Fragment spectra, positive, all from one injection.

{"id": "S1", "precursor": 974.3707, "precursorCharge": "1+", "Mz": [97.029, 115.039, 133.050, 153.055, 154.062, 167.071, 170.060, 185.081, 186.084, 194.057, 197.081, 209.081, 221.081, 227.091, 251.096, 263.091, 281.102, 299.112, 311.112, 317.123, 347.133, 498.149], "relInt": [37, 53, 43, 100, 17, 28, 41, 999, 109, 39, 49, 138, 17, 94, 38, 52, 113, 34, 27, 36, 44, 36], "ann": ["", "C5H7O3+", "C5H9O4+", "C8H9O3+", "", "", "C11H8NO+", "C9H13O4+", "", "", "C10H13O4+", "C11H13O4+", "", "C11H15O5+", "", "C14H15O5+", "C14H17O6+", "", "", "", "", ""]}
Annotation: Tentative composition C40H64NO26+. Observed at 1.8 min.

{"id": "S2", "precursor": 227.0897, "precursorCharge": "1+", "Mz": [93.070, 95.050, 99.044, 107.086, 109.066, 109.101, 111.081, 113.964, 121.101, 123.081, 125.060, 125.096, 149.098, 151.075, 151.112, 165.091, 167.070, 167.106, 183.101, 197.045, 209.154, 227.089], "relInt": [230, 265, 391, 260, 371, 453, 190, 209, 237, 483, 234, 826, 258, 249, 358, 294, 793, 194, 293, 322, 299, 999], "ann": ["C7H9+", "C6H7O+", "C5H7O2+", "C8H11+", "", "C8H13+", "C7H11O+", "", "", "", "C7H9O2+", "", "", "C9H11O2+", "", "", "C9H11O3+", "", "", "", "", "C9H16NaO5+ (precursor)"]}
Annotation: Tentative composition C9H16NaO5+. Another ion of the same compound would help confirm this. Observed at 1.6 min.

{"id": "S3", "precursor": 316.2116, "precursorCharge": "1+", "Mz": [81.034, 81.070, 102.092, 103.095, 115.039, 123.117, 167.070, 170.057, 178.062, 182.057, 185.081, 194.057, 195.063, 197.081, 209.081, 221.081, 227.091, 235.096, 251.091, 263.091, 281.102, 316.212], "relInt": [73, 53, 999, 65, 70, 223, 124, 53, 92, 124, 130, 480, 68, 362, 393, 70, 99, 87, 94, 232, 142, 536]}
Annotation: Composition C16H30NO5+; not identified further. A better scan would help confirm this. Observed at 1.8 min.

{"id": "S4", "precursor": 392.1906, "precursorCharge": "1+", "Mz": [85.029, 107.049, 123.044, 127.039, 135.080, 139.039, 145.050, 149.023, 150.027, 163.075, 164.079, 167.034, 167.070, 168.074, 185.081, 195.102, 196.105, 213.112, 214.115, 231.065, 241.001, 353.013], "relInt": [45, 108, 22, 19, 63, 18, 20, 437, 71, 349, 47, 44, 643, 74, 58, 361, 65, 999, 129, 18, 42, 25], "ann": ["C4H5O2+", "C7H7O+", "", "", "", "", "", "C8H5O3+", "", "C10H11O2+", "", "C8H7O4+", "C9H11O3+", "", "C9H13O4+", "C11H15O3+", "", "C11H17O4+", "", "", "", ""]}
Annotation: Tentatively Dihydrosyringin, COc1cc(CCCO)cc(OC)c1OC1OC(CO)C(O)C(O)C1O or a related isomer (C17H26O9, [M+NH4]+). Observed at 1.8 min.
Structure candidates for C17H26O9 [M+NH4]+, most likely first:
- Dihydrosyringin, COc1cc(CCCO)cc(OC)c1OC1OC(CO)C(O)C(O)C1O: 0.62
- something else: 0.38

{"id": "S5", "precursor": 397.1463, "precursorCharge": "1+", "Mz": [86.098, 104.107, 123.046, 133.051, 137.061, 153.056, 167.050, 167.070, 168.076, 184.073, 185.045, 185.084, 191.071, 219.066, 234.086, 235.094, 313.106, 333.139, 345.133, 366.133, 381.194, 397.145], "relInt": [29, 87, 20, 11, 10, 15, 21, 714, 47, 79, 27, 48, 36, 11, 139, 164, 48, 26, 75, 10, 17, 999], "ann": ["", "", "", "", "", "", "", "C9H11O3+", "", "C9H12O4+•", "", "", "C11H11O3+", "", "C11H15NaO4+•", "C11H16NaO4+", "", "", "", "", "", "C17H26NaO9+ (precursor)"]}
Annotation: Likely formula C17H26O9 ([M+Na]+, ion C17H26NaO9+). Observed at 1.8 min.
Structure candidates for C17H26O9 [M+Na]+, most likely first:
- Dihydrosyringin, COc1cc(CCCO)cc(OC)c1OC1OC(CO)C(O)C(O)C1O: 0.25
- something else: 0.75

{"id": "S6", "precursor": 449.1555, "precursorCharge": "1+", "Mz": [84.045, 96.885, 123.045, 130.050, 131.054, 139.040, 147.045, 147.076, 148.081, 151.039, 158.092, 163.041, 165.056, 167.992, 181.051, 226.118, 303.086, 304.095, 341.703, 374.388, 391.428, 416.028], "relInt": [207, 24, 123, 738, 39, 63, 40, 999, 37, 453, 22, 31, 38, 28, 47, 23, 823, 108, 24, 21, 20, 21], "ann": ["C4H6NO+", "", "", "C5H8NO3+", "", "C7H7O3+", "", "C5H11N2O3+", "", "C8H7O3+", "", "", "", "", "", "", "C16H15O6+", "C16H16O6+•", "", "", "", ""]}
Annotation: Likely formula C21H24N2O9 ([M+H]+, ion C21H25N2O9+). Observed at 1.4 min.
Structure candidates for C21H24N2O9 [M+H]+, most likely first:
- NC(=O)CCC(NCc1c(O)cc(O)c2c1OC(c1ccc(O)c(O)c1)C(O)C2)C(=O)O (in silico): 0.15
- something else: 0.85

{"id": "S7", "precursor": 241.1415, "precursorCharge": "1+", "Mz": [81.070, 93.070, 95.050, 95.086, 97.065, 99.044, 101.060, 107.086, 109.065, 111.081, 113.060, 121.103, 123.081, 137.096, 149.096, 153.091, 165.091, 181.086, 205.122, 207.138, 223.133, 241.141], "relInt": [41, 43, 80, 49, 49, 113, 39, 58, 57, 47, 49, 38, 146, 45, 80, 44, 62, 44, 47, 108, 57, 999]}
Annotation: Low-mass fragments fit 149.096 C10H13O+, 137.096 C9H13O+, 101.060 C5H9O2+. No formula scored well. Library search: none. Observed at 1.9 min.

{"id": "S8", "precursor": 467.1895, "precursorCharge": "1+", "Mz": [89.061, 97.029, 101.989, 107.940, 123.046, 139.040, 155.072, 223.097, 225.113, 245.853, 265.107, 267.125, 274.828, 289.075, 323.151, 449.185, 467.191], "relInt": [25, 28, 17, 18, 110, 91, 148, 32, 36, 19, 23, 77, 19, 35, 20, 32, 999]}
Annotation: Composition C21H32NaO10+; not identified further. Another ion of the same compound would help confirm this. Observed at 1.5 min.

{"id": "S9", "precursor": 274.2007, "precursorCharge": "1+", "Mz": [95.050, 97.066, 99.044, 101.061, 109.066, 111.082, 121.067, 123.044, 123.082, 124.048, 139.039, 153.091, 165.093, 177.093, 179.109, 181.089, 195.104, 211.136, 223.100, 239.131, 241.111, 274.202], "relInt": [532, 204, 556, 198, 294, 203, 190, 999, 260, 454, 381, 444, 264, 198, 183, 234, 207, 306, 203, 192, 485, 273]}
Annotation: Low-mass fragments fit 99.044 C5H7O2+. No formula scored well. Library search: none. Observed at 1.7 min.

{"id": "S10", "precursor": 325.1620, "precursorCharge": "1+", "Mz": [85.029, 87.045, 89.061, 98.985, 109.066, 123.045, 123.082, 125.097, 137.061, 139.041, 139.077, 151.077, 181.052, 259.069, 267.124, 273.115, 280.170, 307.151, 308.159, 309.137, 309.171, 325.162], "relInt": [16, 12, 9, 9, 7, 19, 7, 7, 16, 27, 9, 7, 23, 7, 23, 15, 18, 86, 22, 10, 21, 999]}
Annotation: Tentative composition C15H26NaO6+. Observed at 1.7 min.

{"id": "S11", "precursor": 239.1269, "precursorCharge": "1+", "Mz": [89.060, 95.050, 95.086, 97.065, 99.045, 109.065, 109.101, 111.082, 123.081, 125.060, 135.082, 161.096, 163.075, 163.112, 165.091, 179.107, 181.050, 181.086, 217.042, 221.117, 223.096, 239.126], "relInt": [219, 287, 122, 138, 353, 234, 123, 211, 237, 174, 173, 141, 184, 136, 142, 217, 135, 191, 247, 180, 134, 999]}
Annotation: Precursor loses H2O to 221.117, C2H4O2 to 179.107. Low-mass fragments fit 163.112 C11H15O+, 125.060 C7H9O2+, 109.101 C8H13+, 109.065 C7H9O+, 99.045 C5H7O2+, 97.065 C6H9O+, 95.086 C7H11+, 95.050 C6H7O+, 89.060 C4H9O2+. Often a marker: 89.060 (polyethylene glycol unit); isomers are possible. No formula scored well. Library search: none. Observed at 1.8 min.

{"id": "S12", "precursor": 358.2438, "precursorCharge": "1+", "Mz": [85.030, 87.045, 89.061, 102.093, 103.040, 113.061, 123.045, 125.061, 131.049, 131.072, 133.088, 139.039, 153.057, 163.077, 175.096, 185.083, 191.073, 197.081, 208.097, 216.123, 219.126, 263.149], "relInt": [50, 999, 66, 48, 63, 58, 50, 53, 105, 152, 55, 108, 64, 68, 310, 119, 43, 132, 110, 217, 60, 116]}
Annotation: Low-mass fragments fit 139.039 C7H7O3+, 87.045 C4H7O2+. No formula scored well. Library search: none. Observed at 1.7 min.

{"id": "S13", "precursor": 485.3578, "precursorCharge": "1+", "Mz": [81.071, 84.082, 102.092, 103.090, 103.096, 123.117, 128.109, 184.170, 225.110, 283.151, 302.196, 303.203, 379.906, 485.358], "relInt": [15, 43, 999, 11, 42, 68, 50, 64, 60, 78, 140, 16, 11, 751], "ann": ["", "", "C5H12NO+", "", "", "C9H15+", "", "C11H22NO+ (piece *C1CC(C)(C)N(CCO)C(C)(C)C1)", "", "", "C15H28NO5+ (piece *OC(=O)CCC(=O)OC1CC(C)(C)N(CCO)C(C)(C)C1)", "", "", "C26H49N2O6+ (precursor)"]}
Annotation: [M+H]+ of C26H48N2O6, probably CC1(C)CC(OC(=O)CCC(=O)OC2CC(C)(C)N(CCO)C(C)(C)C2)CC(C)(C)N1CCO. Observed at 1.4 min.
Structure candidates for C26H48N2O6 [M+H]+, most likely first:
- CC1(C)CC(OC(=O)CCC(=O)OC2CC(C)(C)N(CCO)C(C)(C)C2)CC(C)(C)N1CCO: 0.72
- CCON1C(C)(C)CC(OC(=O)CCC(=O)OC2CC(C)(C)N(OCC)C(C)(C)C2)CC1(C)C: 0.04
- something else: 0.24

{"id": "S14", "precursor": 328.2327, "precursorCharge": "1+", "Mz": [86.097, 87.044, 89.060, 90.064, 107.071, 116.071, 123.044, 133.086, 134.089, 139.039, 151.096, 177.112, 178.115, 182.092, 195.123, 200.103, 221.138, 239.149, 283.175, 284.178, 285.180, 328.234], "relInt": [13, 23, 782, 43, 16, 25, 14, 602, 50, 24, 17, 223, 24, 13, 47, 51, 17, 43, 999, 182, 29, 81], "ann": ["", "", "C4H9O2+", "", "", "", "", "C6H13O3+", "", "", "", "C8H17O4+", "", "", "C8H19O5+", "", "", "C10H23O6+", "C12H27O7+", "", "", "C14H34NO7+ (precursor)"]}
Annotation: Tentatively CCOCCOCCOCCOCCOCCOCCO (C14H30O7, [M+NH4]+). Observed at 1.6 min.
Structure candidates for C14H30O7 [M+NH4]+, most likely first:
- CCOCCOCCOCCOCCOCCOCCO: 0.62
- something else: 0.38

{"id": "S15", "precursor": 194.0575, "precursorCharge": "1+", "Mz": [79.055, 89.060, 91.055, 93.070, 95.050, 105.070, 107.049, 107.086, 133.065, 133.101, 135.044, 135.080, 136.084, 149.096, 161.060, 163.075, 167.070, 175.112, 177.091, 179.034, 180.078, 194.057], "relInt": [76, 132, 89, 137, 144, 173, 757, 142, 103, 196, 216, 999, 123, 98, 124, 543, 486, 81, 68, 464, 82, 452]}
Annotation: Low-mass fragments fit 95.050 C6H7O+, 91.055 C7H7+, 89.060 C4H9O2+, 79.055 C6H7+. No formula scored well. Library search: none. Observed at 1.9 min.

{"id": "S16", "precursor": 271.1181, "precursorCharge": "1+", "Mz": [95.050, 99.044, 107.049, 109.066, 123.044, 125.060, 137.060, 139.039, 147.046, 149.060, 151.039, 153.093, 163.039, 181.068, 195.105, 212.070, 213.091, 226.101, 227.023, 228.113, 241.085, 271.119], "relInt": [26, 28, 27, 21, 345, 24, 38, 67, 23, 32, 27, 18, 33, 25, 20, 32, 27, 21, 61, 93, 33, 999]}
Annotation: Formula candidates: C13H19O6+ (50% of fragment height); C14H15N4O2+ (64% of fragment height). If right, neutral C13H18O6, [M+H]+. Under C13H19O6+: main product ions: 151.039 C8H7O3+, 149.060 C9H9O2+, 139.039 C7H7O3+, 137.060 C8H9O2+, 125.060 C7H9O2+, 123.044 C7H7O2+, 107.049 C7H7O+, 99.044 C5H7O2+, 95.050 C6H7O+. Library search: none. Observed at 1.6 min.

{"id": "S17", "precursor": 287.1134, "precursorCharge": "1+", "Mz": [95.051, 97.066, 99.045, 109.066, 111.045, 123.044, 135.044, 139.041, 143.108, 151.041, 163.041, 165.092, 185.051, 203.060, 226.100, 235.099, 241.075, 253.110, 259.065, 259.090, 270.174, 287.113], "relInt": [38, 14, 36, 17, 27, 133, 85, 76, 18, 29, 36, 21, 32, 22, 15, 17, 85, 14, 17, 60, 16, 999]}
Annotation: Tentative composition C13H19O7+. Observed at 1.5 min.

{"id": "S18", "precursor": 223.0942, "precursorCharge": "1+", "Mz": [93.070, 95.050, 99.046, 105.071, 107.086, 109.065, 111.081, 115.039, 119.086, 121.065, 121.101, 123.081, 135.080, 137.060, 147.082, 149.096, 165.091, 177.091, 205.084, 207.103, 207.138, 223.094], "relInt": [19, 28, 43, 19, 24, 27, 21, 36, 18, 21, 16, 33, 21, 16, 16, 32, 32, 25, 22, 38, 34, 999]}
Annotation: Likely formula C10H16O4 ([M+Na]+, ion C10H16NaO4+). Observed at 1.6 min.

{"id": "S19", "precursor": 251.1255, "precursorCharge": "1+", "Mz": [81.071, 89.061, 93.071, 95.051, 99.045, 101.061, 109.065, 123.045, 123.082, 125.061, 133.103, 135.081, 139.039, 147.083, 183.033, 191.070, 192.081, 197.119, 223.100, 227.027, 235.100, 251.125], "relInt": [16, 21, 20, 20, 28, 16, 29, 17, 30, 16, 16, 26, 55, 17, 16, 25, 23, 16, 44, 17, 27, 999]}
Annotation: Likely formula C12H20O4 ([M+Na]+, ion C12H20NaO4+). Observed at 1.7 min.

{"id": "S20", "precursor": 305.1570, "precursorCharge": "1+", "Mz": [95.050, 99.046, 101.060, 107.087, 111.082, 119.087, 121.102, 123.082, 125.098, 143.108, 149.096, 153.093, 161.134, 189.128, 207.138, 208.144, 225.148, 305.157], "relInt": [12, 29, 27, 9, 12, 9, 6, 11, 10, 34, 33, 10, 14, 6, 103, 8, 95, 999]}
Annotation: Composition C12H26NaO7+; not identified further. Another ion of the same compound would help confirm this. Observed at 1.5 min.

{"id": "S21", "precursor": 769.2550, "precursorCharge": "1+", "Mz": [123.044, 124.048, 139.039, 140.042, 147.044, 151.039, 153.055, 163.039, 165.055, 169.049, 181.049, 185.081, 186.084, 197.081, 207.065, 209.081, 271.081, 273.076, 281.102, 291.086, 292.089, 397.147], "relInt": [480, 40, 999, 76, 125, 38, 46, 26, 234, 25, 31, 458, 50, 26, 68, 31, 25, 34, 28, 449, 82, 47], "ann": ["C7H7O2+", "", "C7H7O3+", "", "C9H7O2+", "", "C8H9O3+", "", "C9H9O3+", "", "", "C9H13O4+", "", "", "C11H11O4+", "", "", "", "", "C15H15O6+", "", ""]}
Annotation: Tentative composition C35H45O19+. Observed at 1.8 min.

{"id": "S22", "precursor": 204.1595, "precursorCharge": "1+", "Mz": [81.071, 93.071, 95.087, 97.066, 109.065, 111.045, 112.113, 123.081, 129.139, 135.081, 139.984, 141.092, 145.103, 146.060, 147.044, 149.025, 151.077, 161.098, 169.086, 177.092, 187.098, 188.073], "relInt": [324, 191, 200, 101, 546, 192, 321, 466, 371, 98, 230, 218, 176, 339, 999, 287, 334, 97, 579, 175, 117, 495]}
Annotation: Tentative composition C10H22NO3+. Much of the strong signal is not assigned to this ion. Observed at 1.4 min.

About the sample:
Source given for the study: environmental samples
Mass spectrometer: Q-Exactive
Preparation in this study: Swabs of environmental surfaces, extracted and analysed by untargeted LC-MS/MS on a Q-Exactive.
Setting: human habitat
Material: environmental swab
Project: MS Human Habitat Group 2
Tags: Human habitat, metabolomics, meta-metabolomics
